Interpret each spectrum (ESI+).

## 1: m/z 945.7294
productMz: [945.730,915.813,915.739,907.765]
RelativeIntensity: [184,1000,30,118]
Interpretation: Composition C59H102KO6+; not identified further. This ion alone may not settle the call. Some main peaks are unassigned, so the spectrum may be mixed. It comes off at 10.3 min.

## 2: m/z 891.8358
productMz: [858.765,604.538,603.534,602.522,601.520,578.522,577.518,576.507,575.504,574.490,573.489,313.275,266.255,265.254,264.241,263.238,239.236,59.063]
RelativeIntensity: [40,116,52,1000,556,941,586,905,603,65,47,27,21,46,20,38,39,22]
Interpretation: Tentative composition C57H111O6+. It comes off at 10.4 min.

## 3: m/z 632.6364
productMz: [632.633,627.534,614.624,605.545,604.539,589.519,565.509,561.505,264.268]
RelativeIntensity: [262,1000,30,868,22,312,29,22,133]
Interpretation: Likely inorganic or metal-containing ion. It comes off at 10.5 min.

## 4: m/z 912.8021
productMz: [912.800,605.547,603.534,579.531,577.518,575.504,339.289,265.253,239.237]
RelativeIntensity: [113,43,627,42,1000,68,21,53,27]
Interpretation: Ion C58H106NO6+, likely [M+NH4]+ of C58H102O6; structure open. Class: Glycerolipids. A better scan would help confirm this. It comes off at 10.5 min.
Assigned peaks: m/z 265.253 C18H33O+; m/z 575.504 C37H67O4+; m/z 577.518 C37H69O4+; m/z 603.534 C39H71O4+; m/z 912.800 C58H106NO6+ precursor

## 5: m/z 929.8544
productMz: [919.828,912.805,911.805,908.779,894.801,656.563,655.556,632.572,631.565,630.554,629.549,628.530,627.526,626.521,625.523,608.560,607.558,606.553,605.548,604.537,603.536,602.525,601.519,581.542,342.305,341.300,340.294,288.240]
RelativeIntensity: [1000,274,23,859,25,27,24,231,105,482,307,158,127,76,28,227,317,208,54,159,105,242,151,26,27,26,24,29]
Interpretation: Composition C60H113O6+; not identified further. It comes off at 10.5 min.

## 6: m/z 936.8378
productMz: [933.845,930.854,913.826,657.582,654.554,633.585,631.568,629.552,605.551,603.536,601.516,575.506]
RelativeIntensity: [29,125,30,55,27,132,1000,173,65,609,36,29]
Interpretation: Tentative composition C61H110NO5+. This ion alone may not settle the call. It comes off at 10.8 min.
Assigned peaks: m/z 603.536 C39H71O4+; m/z 605.551 C39H73O4+; m/z 629.552 C41H73O4+; m/z 631.568 C41H75O4+; m/z 657.582 C43H77O4+

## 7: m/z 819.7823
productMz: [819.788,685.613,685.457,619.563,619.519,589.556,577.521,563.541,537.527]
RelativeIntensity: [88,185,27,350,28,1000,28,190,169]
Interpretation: Tentative composition C53H103O5+. It comes off at 10.9 min.
Assigned peaks: m/z 537.527 C35H69O3+; m/z 563.541 C37H71O3+; m/z 589.556 C39H73O3+; m/z 819.788 C53H103O5+ precursor

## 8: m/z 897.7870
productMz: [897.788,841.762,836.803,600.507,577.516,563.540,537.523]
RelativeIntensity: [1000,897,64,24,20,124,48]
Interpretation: Tentative composition C58H105O6+. It comes off at 10.9 min.
Assigned peaks: m/z 537.523 C35H69O3+; m/z 563.540 C37H71O3+; m/z 841.762 C55H101O5+ (loss of C3H4O); m/z 897.788 C58H105O6+ precursor

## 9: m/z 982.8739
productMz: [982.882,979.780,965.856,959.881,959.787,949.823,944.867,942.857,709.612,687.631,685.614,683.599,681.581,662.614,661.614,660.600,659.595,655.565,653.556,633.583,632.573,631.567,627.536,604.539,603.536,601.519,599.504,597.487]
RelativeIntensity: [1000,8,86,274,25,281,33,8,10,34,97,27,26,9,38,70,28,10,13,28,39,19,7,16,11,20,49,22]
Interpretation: Tentative composition C63H116NO6+. A better scan would help confirm this. It comes off at 10.9 min.

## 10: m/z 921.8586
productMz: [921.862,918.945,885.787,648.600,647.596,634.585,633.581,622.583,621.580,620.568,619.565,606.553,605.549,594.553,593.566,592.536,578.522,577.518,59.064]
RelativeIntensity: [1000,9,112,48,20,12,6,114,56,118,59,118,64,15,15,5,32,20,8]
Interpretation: Tentative composition C57H113N2O6+. This ion alone may not settle the call. It comes off at 11.0 min.

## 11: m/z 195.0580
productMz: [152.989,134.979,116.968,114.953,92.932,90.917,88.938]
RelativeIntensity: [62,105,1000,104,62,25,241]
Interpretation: Likely inorganic or metal-containing ion. It comes off at 11.8 min.

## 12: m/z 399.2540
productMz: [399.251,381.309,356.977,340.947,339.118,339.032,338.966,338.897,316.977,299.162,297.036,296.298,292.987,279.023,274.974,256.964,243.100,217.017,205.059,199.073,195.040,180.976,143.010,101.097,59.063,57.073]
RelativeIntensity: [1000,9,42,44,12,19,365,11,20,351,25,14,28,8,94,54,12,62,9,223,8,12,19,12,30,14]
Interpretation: Composition C18H40O7P+; not identified further. It comes off at 12.7 min.

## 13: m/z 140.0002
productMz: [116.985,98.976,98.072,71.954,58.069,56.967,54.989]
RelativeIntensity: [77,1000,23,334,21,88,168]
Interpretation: Likely inorganic or metal-containing ion. It comes off at 13.1 min.

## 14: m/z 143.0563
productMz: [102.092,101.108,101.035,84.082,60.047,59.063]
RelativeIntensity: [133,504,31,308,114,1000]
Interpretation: No annotation. It comes off at 13.1 min.

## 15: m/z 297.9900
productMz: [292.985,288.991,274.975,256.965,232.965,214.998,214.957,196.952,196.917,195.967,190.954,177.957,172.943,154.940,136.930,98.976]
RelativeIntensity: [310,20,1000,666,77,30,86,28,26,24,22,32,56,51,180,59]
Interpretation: Likely inorganic or metal-containing ion. It comes off at 13.5 min.

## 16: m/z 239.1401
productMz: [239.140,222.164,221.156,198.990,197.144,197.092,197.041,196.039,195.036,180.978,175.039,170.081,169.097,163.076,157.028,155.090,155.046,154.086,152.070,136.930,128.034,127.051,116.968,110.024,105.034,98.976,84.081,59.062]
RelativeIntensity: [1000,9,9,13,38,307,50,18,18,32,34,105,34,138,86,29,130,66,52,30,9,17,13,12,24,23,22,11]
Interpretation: Candidate ion formulas, none certain: C12H19N2O3+ 0.12. Mass differences fit C3H6 to 197.092. Fragments with one fitting formula: 84.081 C5H10N+. It comes off at 13.9 min.

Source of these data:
Species: Rattus norvegicus
Preparation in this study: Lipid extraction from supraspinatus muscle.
Time: 30 days after surgery
Setting: right shoulder
Material: supraspinatus muscle
Health: rotator cuff tear
Project: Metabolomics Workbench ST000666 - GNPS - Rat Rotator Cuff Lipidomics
